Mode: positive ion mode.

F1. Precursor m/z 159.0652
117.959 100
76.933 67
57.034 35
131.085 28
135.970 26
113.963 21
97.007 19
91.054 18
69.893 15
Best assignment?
Reads as inorganic or metal-containing ion. This scan alone may not settle the call. Eluted at 3.0 min.

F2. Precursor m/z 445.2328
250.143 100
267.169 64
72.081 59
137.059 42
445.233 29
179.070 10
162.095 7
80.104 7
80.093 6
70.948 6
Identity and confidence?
[M+H]+ of C24H32N2O6; best candidate, uncertain: JBIR-94, COc1cc(CCC(=O)NCCCCNC(=O)CCc2ccc(O)c(OC)c2)ccc1O. Eluted at 3.4 min.
Chance of each structure for C24H32N2O6 [M+H]+: 0.69 JBIR-94, COc1cc(CCC(=O)NCCCCNC(=O)CCc2ccc(O)c(OC)c2)ccc1O; 0.31 not listed
Fragment ions: 445.233 = C24H33N2O6+ precursor; 267.169 = C14H23N2O3+; 250.143 = C14H20NO3+; 179.070 = C10H11O3+; 137.059 = C8H9O2+; 72.081 = C4H10N+

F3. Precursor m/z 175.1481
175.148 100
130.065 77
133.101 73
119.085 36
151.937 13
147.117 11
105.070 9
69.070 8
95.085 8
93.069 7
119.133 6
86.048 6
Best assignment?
Ion formula C13H19+; adduct and structure open. Eluted at 3.2 min.
Fragment ions: 175.148 = C13H19+ precursor; 147.117 = C11H15+; 133.101 = C10H13+; 119.085 = C9H11+; 105.070 = C8H9+; 95.085 = C7H11+; 93.069 = C7H9+; 69.070 = C5H9+

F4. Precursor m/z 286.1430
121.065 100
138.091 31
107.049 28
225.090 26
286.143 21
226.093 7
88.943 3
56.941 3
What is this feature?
Likely 3-(4-hydroxyphenyl)-N-[2-(4-hydroxyphenyl)ethyl]propanamide, O=C(CCc1ccc(O)cc1)NCCc1ccc(O)cc1 (C17H19NO3, [M+H]+). Eluted at 3.3 min.
Chance of each structure for C17H19NO3 [M+H]+: 0.72 3-(4-hydroxyphenyl)-N-[2-(4-hydroxyphenyl)ethyl]propanamide, O=C(CCc1ccc(O)cc1)NCCc1ccc(O)cc1; 0.28 not listed
Fragment ions: 286.143 = C17H20NO3+ precursor; 225.090 = C15H13O2+; 138.091 = C8H12NO+; 121.065 = C8H9O+; 107.049 = C7H7O+ hydroxybenzyl

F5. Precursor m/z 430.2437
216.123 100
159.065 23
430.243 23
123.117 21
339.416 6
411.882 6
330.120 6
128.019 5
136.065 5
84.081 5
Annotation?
Likely COC(=O)CCC(=O)OCCN1C(C)(C)CC(OC(=O)CCC(=O)OC)CC1(C)C (C21H35NO8, [M+H]+). Eluted at 3.1 min.
Chance of each structure for C21H35NO8 [M+H]+: 0.75 COC(=O)CCC(=O)OCCN1C(C)(C)CC(OC(=O)CCC(=O)OC)CC1(C)C; 0.25 not listed
Fragment ions: 430.243 = C21H36NO8+ precursor; 216.123 = C10H18NO4+; 159.065 = C7H11O4+; 128.019 = CH6NO6+; 123.117 = C9H15+; 84.081 = C5H10N+ tetrahydropyridinium (piperidine type)

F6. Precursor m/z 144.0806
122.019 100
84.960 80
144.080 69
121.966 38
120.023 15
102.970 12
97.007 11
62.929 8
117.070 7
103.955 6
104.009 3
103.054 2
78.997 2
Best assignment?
Ion formula C10H10N+; adduct and structure open. This ion alone may not settle the call. Much of the strong signal is not assigned to this ion. Eluted at 3.2 min.

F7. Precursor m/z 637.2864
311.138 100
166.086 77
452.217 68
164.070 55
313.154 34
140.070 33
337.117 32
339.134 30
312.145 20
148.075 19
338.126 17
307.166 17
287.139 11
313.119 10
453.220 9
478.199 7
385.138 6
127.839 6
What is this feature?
Tentative composition C33H41N4O9+. This scan alone may not settle the call. Eluted at 3.1 min.
Fragment ions: 478.199 = C31H28NO4+; 452.217 = C25H30N3O5+; 385.138 = C20H21N2O6+; 339.134 = C19H19N2O4+; 338.126 = C19H18N2O4+•; 337.117 = C19H17N2O4+; 313.154 = C18H21N2O3+; 312.145 = C15H22NO6+; 311.138 = C18H19N2O3+; 307.166 = C16H23N2O4+; 287.139 = C16H19N2O3+; 166.086 = C9H12NO2+; 164.070 = C9H10NO2+; 148.075 = C9H10NO+; 140.070 = C7H10NO2+

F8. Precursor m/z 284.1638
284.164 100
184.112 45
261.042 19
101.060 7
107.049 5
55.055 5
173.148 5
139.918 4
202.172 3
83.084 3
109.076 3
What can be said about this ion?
C18H22NO2+; most likely C18H22NO2 as [M]+. No structure assigned. Eluted at 3.2 min.
Chance of each structure for C18H22NO2 [M]+: 0.15 Cc1cc(-c2ccccc2)cc(C)[n+]1CCCCC(=O)O (in silico); 0.85 not listed
Fragment ions: 284.164 = C18H22NO2+ precursor; 184.112 = C13H14N+; 107.049 = C7H7O+; 101.060 = C5H9O2+; 55.055 = C4H7+

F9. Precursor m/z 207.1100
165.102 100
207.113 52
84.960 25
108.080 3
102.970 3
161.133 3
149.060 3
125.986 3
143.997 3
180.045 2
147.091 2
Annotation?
C11H15N2O2+; most likely C11H14N2O2 as [M+H]+. No structure assigned. Eluted at 2.9 min.
Fragment ions: 207.113 = C11H15N2O2+ precursor; 165.102 = C9H13N2O+

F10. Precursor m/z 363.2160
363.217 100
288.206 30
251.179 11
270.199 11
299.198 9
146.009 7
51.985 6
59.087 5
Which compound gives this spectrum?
Ion formula C21H31O5+; adduct and structure open. This scan alone may not settle the call. Eluted at 3.2 min.

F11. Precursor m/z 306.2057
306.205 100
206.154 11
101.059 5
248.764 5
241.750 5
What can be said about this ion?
C18H28NO3+; most likely C18H27NO3 as [M+H]+. No structure assigned. Eluted at 3.0 min.
Fragment ions: 306.205 = C18H28NO3+ precursor; 206.154 = C13H20NO+; 101.059 = C5H9O2+

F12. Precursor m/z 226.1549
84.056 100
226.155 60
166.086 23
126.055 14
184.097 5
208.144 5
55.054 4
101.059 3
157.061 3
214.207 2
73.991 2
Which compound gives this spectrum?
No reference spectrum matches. Tentative formulas, best first: C11H20N3O2+, score 0.87. The first would be C11H19N3O2 as [M+H]+. Under C11H20N3O2+: fragments: 208.144 C11H18N3O+, 166.086 C9H12NO2+, 126.055 C6H8NO2+, 84.056 C3H6N3+. Eluted at 2.8 min.

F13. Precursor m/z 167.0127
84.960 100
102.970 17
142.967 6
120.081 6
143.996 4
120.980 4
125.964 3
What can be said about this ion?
Probably not a sample metabolite as such: calcium adduct ion, CaC5H7N2O2+. Eluted at 2.8 min.

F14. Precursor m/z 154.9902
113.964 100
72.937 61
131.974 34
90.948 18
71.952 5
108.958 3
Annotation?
Reads as inorganic or metal-containing ion. Eluted at 2.9 min.

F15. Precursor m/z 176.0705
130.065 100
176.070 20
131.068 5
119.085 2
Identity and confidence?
Likely Indole-3-acetic acid, O=C(O)Cc1c[nH]c2ccccc12 (C10H9NO2, [M+H]+). Eluted at 3.2 min.
Chance of each structure for C10H9NO2 [M+H]+: 0.77 Indole-3-acetic acid, O=C(O)Cc1c[nH]c2ccccc12; 0.23 not listed
Fragment ions: 176.070 = C10H10NO2+ precursor; 130.065 = C9H8N+ indolylmethyl (quinolinium)

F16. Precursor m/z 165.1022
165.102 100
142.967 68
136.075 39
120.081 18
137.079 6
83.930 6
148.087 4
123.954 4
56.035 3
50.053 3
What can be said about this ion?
Tentative composition C9H13N2O+. Eluted at 2.9 min.

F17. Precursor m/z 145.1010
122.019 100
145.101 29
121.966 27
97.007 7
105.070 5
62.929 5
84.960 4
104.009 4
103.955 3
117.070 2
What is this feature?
Ion formula C11H13+; adduct and structure open. This scan alone may not settle the call. Much of the strong signal is not assigned to this ion. Eluted at 3.0 min.

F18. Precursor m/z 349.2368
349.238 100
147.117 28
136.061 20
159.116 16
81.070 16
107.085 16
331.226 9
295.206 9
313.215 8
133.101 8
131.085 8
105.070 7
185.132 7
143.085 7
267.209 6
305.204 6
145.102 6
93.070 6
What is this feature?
[M+H]+ of C21H32O4; best candidate, uncertain: Alfadolone, CC12CC(=O)C3C(CCC4CC(O)CCC43C)C1CCC2C(=O)CO. Eluted at 3.3 min.
Chance of each structure for C21H32O4 [M+H]+: 0.53 Alfadolone, CC12CC(=O)C3C(CCC4CC(O)CCC43C)C1CCC2C(=O)CO; 0.08 CC(=O)C1(O)CCC2C3CCC4CC(O)CCC4(C)C3C(=O)CC21C; 0.39 not listed
Fragment ions: 349.238 = C21H33O4+ precursor; 331.226 = C21H31O3+; 313.215 = C21H29O2+; 295.206 = C21H27O+; 185.132 = C14H17+; 159.116 = C12H15+; 147.117 = C11H15+; 145.102 = C11H13+; 143.085 = C11H11+; 133.101 = C10H13+; 131.085 = C10H11+; 107.085 = C8H11+; 105.070 = C8H9+; 93.070 = C7H9+; 81.070 = C6H9+

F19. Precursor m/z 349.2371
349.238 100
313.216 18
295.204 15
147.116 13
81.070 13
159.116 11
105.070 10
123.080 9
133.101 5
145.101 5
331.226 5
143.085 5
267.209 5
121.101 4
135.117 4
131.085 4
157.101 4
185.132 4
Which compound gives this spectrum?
Tentatively Alfadolone, CC12CC(=O)C3C(CCC4CC(O)CCC43C)C1CCC2C(=O)CO or a related isomer (C21H32O4, [M+H]+). Eluted at 3.0 min.
Chance of each structure for C21H32O4 [M+H]+: 0.45 Alfadolone, CC12CC(=O)C3C(CCC4CC(O)CCC43C)C1CCC2C(=O)CO; 0.20 CC(=O)C1(O)CCC2C3CCC4CC(O)CCC4(C)C3C(=O)CC21C; 0.07 CC(=O)C1CCC2C3CCC4CC(O)C(O)CC4(C)C3C(=O)CC12C; 0.28 not listed
Fragment ions: 349.238 = C21H33O4+ precursor; 331.226 = C21H31O3+; 313.216 = C21H29O2+; 295.204 = C21H27O+; 267.209 = C20H27+; 185.132 = C14H17+; 159.116 = C12H15+; 157.101 = C12H13+; 147.116 = C11H15+; 145.101 = C11H13+; 143.085 = C11H11+; 135.117 = C10H15+; 133.101 = C10H13+; 131.085 = C10H11+; 123.080 = C8H11O+; 121.101 = C9H13+; 105.070 = C8H9+; 81.070 = C6H9+

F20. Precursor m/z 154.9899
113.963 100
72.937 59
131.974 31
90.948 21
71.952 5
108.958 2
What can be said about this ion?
Reads as inorganic or metal-containing ion. Eluted at 3.3 min.

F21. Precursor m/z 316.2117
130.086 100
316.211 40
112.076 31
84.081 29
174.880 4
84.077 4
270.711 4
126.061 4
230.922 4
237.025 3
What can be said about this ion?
Tentative composition C16H30NO5+. Eluted at 2.8 min.
Fragment ions: 316.211 = C16H30NO5+ precursor; 130.086 = C6H12NO2+; 112.076 = C6H10NO+; 84.081 = C5H10N+

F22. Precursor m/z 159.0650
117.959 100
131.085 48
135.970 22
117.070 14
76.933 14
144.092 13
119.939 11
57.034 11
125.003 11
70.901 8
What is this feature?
Tentative composition C7H11O4+. This scan alone may not settle the call. Eluted at 3.4 min.

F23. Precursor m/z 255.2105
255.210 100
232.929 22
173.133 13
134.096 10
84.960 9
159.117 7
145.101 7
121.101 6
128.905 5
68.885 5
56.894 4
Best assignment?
Ion formula C19H27+; adduct and structure open. Eluted at 2.9 min.

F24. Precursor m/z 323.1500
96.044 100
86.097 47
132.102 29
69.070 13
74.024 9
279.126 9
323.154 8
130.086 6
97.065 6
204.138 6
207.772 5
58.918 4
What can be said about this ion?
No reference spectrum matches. Tentative formulas, best first: C18H19N4O2+, score 0.56. The first would be C18H18N4O2 as [M+H]+. Under C18H19N4O2+: main product ions: 130.086 C6H12NO2+, 97.065 C6H9O+, 96.044 C5H6NO+, 86.097 C5H12N+, 74.024 C2H4NO2+, 69.070 C5H9+. Eluted at 2.9 min.

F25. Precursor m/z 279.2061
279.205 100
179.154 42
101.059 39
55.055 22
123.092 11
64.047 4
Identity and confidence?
Tentative composition C16H27N2O2+. Eluted at 3.3 min.
Fragment ions: 279.205 = C16H27N2O2+ precursor; 179.154 = C11H19N2+; 123.092 = C7H11N2+; 101.059 = C5H9O2+; 55.055 = C4H7+

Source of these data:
Species: Rattus norvegicus
Acquired on: Q Exactive
Preparation in this study: Cecum content extracted in 50% methanol, diluted 10x, 5 uL injected; C18 reverse-phase UHPLC on Thermo Q Exactive, positive mode LC-MS/MS.
Study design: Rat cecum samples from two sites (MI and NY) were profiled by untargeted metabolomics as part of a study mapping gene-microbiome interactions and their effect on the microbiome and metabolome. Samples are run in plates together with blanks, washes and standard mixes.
Extract: 50% MeOH
Setting: site MI
Material: cecum
Method: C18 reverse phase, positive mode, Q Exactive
Project: CMI - SEED - Cecum Metabolomics
